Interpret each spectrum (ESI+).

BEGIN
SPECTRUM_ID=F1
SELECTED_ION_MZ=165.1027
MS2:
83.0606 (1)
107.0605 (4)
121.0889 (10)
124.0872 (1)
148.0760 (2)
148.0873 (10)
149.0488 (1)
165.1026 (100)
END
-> Ion formula C9H13N2O+; adduct and structure open. Retention 5.8 min. Energy setting: 30.
Annotated peaks: 83.0606 = C4H7N2+ (loss of C5H6O); 107.0605 = C6H7N2+ (loss of C3H6O); 121.0889 = C8H11N+•; 148.0760 = C9H10NO+ (loss of NH3); 165.1026 = C9H13N2O+ precursor

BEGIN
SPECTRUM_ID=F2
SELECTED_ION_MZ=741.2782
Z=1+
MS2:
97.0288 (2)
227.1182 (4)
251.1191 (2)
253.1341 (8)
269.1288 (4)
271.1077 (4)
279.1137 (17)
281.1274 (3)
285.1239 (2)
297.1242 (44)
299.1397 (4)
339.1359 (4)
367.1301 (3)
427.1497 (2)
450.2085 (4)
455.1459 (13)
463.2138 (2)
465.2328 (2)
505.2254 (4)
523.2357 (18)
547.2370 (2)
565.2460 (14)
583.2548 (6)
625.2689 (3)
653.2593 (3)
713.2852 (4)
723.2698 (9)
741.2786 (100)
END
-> Precursor loses C6H8O6 to 565.2460. Formula candidates: C36H45ClF3N2O9+ 0.78; C39H41N4O11+ 0.21. The first would be C36H44ClF3N2O9 as [M+H]+. Under C36H45ClF3N2O9+: fragments: 723.2698 C36H43ClF3N2O8+, 713.2852 C35H45ClF3N2O8+, 653.2593 C36H40ClF2N2O5+, 253.1341 C16H17N2O+, 227.1182 C14H15N2O+. Retention 5.6 min. Energy setting: 30.

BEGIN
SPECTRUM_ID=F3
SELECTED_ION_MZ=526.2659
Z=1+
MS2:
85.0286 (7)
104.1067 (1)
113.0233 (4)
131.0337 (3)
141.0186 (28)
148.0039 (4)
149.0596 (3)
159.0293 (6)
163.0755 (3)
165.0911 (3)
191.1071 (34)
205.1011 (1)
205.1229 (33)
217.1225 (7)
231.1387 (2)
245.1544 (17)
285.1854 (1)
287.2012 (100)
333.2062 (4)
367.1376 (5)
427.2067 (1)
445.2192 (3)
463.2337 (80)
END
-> Likely formula C26H36O10 ([M+NH4]+, ion C26H40NO10+). Retention 5.7 min. Energy setting: 30.
Annotated peaks: 85.0286 = C4H5O2+; 141.0186 = C6H5O4+; 159.0293 = C6H7O5+; 191.1071 = C12H15O2+; 205.1229 = C13H17O2+; 217.1225 = C14H17O2+; 245.1544 = C16H21O2+; 287.2012 = C19H27O2+; 463.2337 = C25H35O8+ (loss of CH5NO2)

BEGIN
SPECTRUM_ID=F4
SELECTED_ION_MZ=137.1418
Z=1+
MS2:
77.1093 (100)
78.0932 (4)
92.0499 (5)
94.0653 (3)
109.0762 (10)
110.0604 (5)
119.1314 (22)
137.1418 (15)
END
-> Precursor loses H2O to 119.1314. Retention 5.9 min. Energy setting: 30.

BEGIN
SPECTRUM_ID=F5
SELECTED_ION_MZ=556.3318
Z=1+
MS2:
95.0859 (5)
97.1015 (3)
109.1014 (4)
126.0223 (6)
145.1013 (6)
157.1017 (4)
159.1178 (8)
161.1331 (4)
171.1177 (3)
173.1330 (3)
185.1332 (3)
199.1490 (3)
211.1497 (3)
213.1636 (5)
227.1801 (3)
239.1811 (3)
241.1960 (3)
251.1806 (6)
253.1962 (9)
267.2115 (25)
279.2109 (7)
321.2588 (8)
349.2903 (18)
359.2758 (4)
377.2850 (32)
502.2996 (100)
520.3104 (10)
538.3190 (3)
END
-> Likely formula C29H49NO7S ([M+H]+, ion C29H50NO7S+). Likely class: Steroids and steroid derivatives. Retention 5.7 min. Energy setting: 30.
Annotated peaks: 95.0859 = C7H11+; 126.0223 = C2H8NO3S+; 145.1013 = C11H13+; 157.1017 = C12H13+; 159.1178 = C12H15+; 213.1636 = C16H21+; 251.1806 = C19H23+; 253.1962 = C19H25+; 267.2115 = C20H27+; 279.2109 = C21H27+; 349.2903 = C26H37+; 377.2850 = C27H37O+; 502.2996 = C29H44NO4S+ (loss of 3 H2O); 520.3104 = C29H46NO5S+ (loss of 2 H2O)

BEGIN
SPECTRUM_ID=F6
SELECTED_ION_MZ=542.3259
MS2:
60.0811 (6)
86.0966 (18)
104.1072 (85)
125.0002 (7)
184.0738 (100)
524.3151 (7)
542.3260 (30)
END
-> Probably LPC 20:5, C28H48NO7P, as [M+H]+. Retention 5.6 min. Energy setting: 30.
Annotated peaks: 60.0811 = C3H10N+; 86.0966 = C5H12N+; 104.1072 = C5H14NO+; 125.0002 = C2H6O4P+; 184.0738 = C5H15NO4P+; 524.3151 = C28H47NO6P+ (loss of H2O); 542.3260 = C28H49NO7P+ precursor

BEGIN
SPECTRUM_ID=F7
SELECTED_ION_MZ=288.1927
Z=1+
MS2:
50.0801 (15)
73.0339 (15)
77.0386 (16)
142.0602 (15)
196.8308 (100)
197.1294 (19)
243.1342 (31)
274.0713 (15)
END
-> Ion formula C13H26N3O4+; adduct and structure open. A better scan would help confirm this. Retention 5.4 min. Energy setting: 30.

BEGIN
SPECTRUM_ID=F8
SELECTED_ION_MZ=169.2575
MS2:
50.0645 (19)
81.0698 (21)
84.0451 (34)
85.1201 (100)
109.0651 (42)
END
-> Unassigned. Retention 5.7 min. Energy setting: 30.

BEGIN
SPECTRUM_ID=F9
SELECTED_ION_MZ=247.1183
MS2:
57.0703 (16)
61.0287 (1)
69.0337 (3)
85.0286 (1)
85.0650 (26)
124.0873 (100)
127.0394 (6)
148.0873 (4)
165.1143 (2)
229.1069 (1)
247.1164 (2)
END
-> Ion formula C11H19O6+; adduct and structure open. A better scan would help confirm this. Retention 5.6 min. Energy setting: 30.

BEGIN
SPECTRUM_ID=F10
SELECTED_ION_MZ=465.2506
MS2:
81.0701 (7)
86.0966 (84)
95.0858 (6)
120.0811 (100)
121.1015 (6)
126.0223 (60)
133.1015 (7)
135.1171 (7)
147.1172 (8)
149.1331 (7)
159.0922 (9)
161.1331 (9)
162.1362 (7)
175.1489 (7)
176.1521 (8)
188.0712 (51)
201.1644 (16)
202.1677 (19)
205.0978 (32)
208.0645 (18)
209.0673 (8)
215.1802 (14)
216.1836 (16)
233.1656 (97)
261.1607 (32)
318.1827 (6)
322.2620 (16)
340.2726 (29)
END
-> Tentatively CCC(C)C(N)C(=O)NC(Cc1ccccc1)C(=O)NC(Cc1c[nH]c2ccccc12)C(=O)O or a related isomer (C26H32N4O4, [M+H]+). The spectrum may be mixed. Retention 5.6 min. Energy setting: 30.
Annotated peaks: 81.0701 = C6H9+; 86.0966 = C5H12N+; 95.0858 = C7H11+; 120.0811 = C8H10N+; 121.1015 = C9H13+; 133.1015 = C10H13+; 135.1171 = C10H15+; 147.1172 = C11H15+; 149.1331 = C11H17+; 159.0922 = C10H11N2+; 161.1331 = C12H17+; 175.1489 = C13H19+; 188.0712 = C11H10NO2+; 201.1644 = C15H21+; 205.0978 = C11H13N2O2+; 208.0645 = C13H8N2O+•; 215.1802 = C16H23+; 233.1656 = C14H21N2O+; 261.1607 = C15H21N2O2+; 318.1827 = C17H24N3O3+

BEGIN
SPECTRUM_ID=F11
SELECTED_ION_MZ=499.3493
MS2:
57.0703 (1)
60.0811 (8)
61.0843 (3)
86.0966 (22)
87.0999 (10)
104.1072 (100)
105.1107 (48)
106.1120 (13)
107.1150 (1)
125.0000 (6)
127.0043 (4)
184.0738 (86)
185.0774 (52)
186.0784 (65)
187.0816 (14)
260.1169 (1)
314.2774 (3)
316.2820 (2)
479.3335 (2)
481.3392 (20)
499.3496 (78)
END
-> Precursor loses H2O to 481.3392. By mass alone: 104.1072 C5H14NO+, 86.0966 C5H12N+, 60.0811 C3H10N+. Retention 5.6 min. Energy setting: 30.

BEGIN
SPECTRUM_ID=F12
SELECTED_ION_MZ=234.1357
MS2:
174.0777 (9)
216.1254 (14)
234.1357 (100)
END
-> Likely formula C11H15N5O ([M+H]+, ion C11H16N5O+). Retention 5.5 min. Energy setting: 30.
Annotated peaks: 174.0777 = C8H8N5+ (loss of C3H8O); 216.1254 = C11H14N5+ (loss of H2O); 234.1357 = C11H16N5O+ precursor

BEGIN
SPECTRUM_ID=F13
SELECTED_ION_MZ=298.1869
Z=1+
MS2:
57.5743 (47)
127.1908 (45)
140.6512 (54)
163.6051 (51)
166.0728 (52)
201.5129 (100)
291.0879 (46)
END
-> Ion formula probably C12H28NO7+. A better scan would help confirm this. Some main peaks are unassigned, so the spectrum may be mixed. Retention 5.8 min. Energy setting: 30.

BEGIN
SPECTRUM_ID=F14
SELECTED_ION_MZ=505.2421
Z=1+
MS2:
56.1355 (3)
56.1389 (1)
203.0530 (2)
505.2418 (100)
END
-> Ion formula probably C25H38NaO9+. A better scan would help confirm this. Retention 5.9 min. Energy setting: 30.

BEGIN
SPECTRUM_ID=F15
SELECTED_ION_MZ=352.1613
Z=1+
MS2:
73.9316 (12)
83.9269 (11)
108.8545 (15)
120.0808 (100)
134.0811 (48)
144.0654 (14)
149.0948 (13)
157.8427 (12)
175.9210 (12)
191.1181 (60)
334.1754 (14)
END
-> Ion formula probably C14H26NO9+. A better scan would help confirm this. Retention 5.8 min. Energy setting: 30.
Annotated peaks: 120.0808 = C8H10N+; 134.0811 = C5H12NO3+; 144.0654 = C6H10NO3+

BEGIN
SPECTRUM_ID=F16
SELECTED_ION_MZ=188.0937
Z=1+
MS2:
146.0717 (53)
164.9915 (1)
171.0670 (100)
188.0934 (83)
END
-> Likely formula C9H9N5 ([M+H]+, ion C9H10N5+). Retention 5.5 min. Energy setting: 30.
Annotated peaks: 146.0717 = C8H8N3+ (loss of CH2N2); 171.0670 = C9H7N4+ (loss of NH3); 188.0934 = C9H10N5+ precursor
Possible structures for C9H9N5 [M+H]+ (probability): 2-phthalazin-1-ylguanidine, NC(N)=Nc1nncc2ccccc12 0.12; 5-(2-amino-3-pyridinyl)pyrimidin-2-amine, Nc1ncc(-c2cccnc2N)cn1 0.06; 2-quinazolin-4-ylguanidine, NC(N)=Nc1ncnc2ccccc12 0.03; not listed 0.79

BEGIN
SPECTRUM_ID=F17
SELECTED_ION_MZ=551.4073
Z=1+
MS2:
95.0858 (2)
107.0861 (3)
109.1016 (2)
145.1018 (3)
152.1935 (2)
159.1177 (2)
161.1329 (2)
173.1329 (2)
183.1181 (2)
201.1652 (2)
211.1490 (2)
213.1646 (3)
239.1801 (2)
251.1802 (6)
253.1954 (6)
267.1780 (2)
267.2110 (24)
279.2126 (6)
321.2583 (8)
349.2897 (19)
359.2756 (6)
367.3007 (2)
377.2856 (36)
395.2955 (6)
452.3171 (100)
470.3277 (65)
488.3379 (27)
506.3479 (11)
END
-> Likely formula C31H51NO6 ([M+NH4]+, ion C31H55N2O6+). Retention 5.4 min. Energy setting: 30.
Annotated peaks: 251.1802 = C19H23+; 253.1954 = C19H25+; 267.2110 = C20H27+; 452.3171 = C29H42NO3+ (loss of C2H13NO3); 470.3277 = C29H44NO4+ (loss of C2H11NO2); 488.3379 = C29H46NO5+ (loss of C2H9NO); 506.3479 = C29H48NO6+ (loss of C2H7N)

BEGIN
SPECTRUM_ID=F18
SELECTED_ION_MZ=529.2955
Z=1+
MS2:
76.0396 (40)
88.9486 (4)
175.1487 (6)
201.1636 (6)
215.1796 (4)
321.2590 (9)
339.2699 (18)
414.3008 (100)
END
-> Likely formula C26H41NO7S ([M+NH4]+, ion C26H45N2O7S+). Retention 5.3 min. Energy setting: 30.

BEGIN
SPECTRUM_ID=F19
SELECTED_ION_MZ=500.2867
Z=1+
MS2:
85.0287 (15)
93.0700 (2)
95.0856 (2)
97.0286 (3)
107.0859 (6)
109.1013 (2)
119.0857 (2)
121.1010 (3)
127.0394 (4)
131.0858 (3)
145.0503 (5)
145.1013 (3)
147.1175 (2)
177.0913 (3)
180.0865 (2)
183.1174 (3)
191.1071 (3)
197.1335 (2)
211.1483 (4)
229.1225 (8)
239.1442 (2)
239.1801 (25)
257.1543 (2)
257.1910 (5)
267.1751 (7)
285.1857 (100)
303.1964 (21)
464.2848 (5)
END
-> Likely formula C25H38O9 ([M+NH4]+, ion C25H42NO9+). Some main peaks are unassigned, so the spectrum may be mixed. Retention 5.9 min. Energy setting: 30.

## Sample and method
Organism or sample type: Homo sapiens
Instrument: Thermo Q Exactive Plus Orbitrap
Study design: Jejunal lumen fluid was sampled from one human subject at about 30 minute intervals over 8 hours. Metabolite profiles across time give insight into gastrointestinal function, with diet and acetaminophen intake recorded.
Method: HILIC, positive mode
Material: jejunum lumen supernatant
Time: time point 9
This injection: factor: Time point 9
Project: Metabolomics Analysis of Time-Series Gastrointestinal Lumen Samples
